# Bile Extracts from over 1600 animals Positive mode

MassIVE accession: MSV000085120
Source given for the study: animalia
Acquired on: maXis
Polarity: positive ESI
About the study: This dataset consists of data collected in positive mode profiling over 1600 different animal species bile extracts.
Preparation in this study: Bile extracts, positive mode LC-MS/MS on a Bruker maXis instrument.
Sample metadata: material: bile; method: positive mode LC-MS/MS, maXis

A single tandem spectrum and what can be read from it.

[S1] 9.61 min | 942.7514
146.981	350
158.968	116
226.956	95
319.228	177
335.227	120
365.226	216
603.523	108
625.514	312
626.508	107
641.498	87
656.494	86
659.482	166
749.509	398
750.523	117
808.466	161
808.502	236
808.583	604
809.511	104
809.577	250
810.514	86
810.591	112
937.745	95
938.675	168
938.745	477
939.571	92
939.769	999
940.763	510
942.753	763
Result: Best ion formula, uncertain: C61H100NO6+. Some main peaks are unassigned, so the spectrum may be mixed.
